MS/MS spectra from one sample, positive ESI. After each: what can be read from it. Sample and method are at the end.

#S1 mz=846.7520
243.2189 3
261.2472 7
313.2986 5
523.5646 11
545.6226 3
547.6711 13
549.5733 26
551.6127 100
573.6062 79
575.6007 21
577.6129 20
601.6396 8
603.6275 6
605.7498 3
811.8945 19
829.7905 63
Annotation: Composition C53H100NO6+; not identified further. This scan alone may not settle the call. tR 27.5 min.

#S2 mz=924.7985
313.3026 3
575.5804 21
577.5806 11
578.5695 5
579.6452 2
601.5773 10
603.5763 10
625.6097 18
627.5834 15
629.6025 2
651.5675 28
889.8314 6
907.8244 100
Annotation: Ion formula probably C59H106NO6+. Much of the strong signal is not assigned to this ion. tR 27.6 min.

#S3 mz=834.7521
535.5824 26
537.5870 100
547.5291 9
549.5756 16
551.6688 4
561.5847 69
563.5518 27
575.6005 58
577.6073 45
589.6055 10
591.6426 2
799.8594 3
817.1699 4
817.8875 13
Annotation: Ion formula probably C52H100NO6+. This scan alone may not settle the call. tR 27.6 min.

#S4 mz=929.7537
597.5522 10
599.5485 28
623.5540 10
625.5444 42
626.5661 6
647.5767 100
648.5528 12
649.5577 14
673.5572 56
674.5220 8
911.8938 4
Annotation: Composition C59H102NaO6+; not identified further. This scan alone may not settle the call. tR 27.6 min.

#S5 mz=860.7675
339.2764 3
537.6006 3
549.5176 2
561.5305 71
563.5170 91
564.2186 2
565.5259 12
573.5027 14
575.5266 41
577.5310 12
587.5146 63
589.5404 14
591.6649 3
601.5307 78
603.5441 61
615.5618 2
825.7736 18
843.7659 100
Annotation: Composition C54H102NO6+; not identified further. tR 27.6 min.

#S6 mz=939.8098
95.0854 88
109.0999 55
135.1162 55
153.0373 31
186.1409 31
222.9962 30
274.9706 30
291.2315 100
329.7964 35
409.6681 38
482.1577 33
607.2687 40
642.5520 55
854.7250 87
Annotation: Ion formula probably C59H107N2O6+. This ion alone may not settle the call. tR 27.6 min.

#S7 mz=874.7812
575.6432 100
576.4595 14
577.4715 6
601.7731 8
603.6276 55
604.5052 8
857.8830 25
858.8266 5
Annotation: Ion formula probably C55H104NO6+. This scan alone may not settle the call. tR 27.7 min.

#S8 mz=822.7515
521.6157 4
523.5432 91 C35H71O2+
549.5610 100 C37H73O2+
551.5506 17
577.5865 59
605.6291 3
805.7787 14
Annotation: C51H100NO6+; most likely C51H96O6 as [M+NH4]+. No structure assigned. This scan alone may not settle the call. Confidence 0.80. tR 27.7 min.

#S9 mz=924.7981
269.2325 3
287.2540 6
339.3372 3
341.3365 2
577.5562 9 C38H73O3+
601.5754 5 C37H77O5+
603.5593 100 C39H73NO3+•
604.1961 3
605.5648 2
623.5381 14 C42H71O3+
625.5389 25 C38H73O6+
627.5620 11
651.5431 9
889.8297 7
907.7874 82
Annotation: Composition C59H106NO6+; not identified further. Likely class: Glycerolipids. This scan alone may not settle the call. Confidence 0.98. tR 27.7 min.

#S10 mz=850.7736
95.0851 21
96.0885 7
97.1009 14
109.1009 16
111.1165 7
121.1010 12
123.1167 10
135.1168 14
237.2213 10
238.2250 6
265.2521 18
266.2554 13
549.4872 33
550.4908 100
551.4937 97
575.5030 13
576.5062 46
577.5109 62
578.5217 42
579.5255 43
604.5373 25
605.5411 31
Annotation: Ion formula probably C53H102NO6+. What was isolated is the M+2 isotope of that ion. tR 27.7 min.

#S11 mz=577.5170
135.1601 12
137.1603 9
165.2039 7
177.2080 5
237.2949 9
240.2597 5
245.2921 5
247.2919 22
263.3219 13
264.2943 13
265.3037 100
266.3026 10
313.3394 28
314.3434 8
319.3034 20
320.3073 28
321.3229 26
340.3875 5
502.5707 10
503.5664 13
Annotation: Composition C37H69O4+; not identified further. This scan alone may not settle the call. tR 27.7 min.

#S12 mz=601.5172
93.0695 8 C7H9+
95.0852 36 C7H11+
97.1008 11 C7H13+
107.0852 9 C8H11+
109.1009 27 C8H13+
111.1165 6 C8H15+
121.1010 19 C9H13+
123.1166 16 C9H15+
133.1010 6 C10H13+
135.1167 19 C10H15+
137.1324 8 C10H17+
149.1323 12 C11H17+
151.1481 5 C11H19+
161.1325 5 C12H17+
163.1480 8 C12H19+
175.1479 5 C13H19+
245.2262 6 C18H29+
247.2417 7 C18H31+
263.2366 19 C18H31O+
265.2522 15 C18H33O+
545.4922 6 C36H65O3+ loss of C3H4O
601.5181 100 C39H69O4+ (precursor)
Annotation: Ion formula probably C39H69O4+. Confidence 0.85. tR 27.8 min.

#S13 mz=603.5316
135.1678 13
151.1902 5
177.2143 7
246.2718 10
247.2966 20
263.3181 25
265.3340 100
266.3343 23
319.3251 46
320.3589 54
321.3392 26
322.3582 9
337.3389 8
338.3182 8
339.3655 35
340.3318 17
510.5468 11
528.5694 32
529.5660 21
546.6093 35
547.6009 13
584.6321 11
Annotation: Ion formula probably C39H71O4+. This scan alone may not settle the call. tR 27.8 min.

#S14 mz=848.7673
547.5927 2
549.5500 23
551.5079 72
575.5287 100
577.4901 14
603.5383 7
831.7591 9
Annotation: Composition C53H102NO6+; not identified further. This scan alone may not settle the call. tR 27.8 min.

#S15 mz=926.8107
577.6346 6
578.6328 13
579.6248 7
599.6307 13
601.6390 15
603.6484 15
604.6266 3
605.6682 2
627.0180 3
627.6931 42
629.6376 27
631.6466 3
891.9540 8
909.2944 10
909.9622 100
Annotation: Ion formula probably C59H108NO6+. This scan alone may not settle the call. tR 27.8 min.

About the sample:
Acquired on: LTQ Velos ETD
Study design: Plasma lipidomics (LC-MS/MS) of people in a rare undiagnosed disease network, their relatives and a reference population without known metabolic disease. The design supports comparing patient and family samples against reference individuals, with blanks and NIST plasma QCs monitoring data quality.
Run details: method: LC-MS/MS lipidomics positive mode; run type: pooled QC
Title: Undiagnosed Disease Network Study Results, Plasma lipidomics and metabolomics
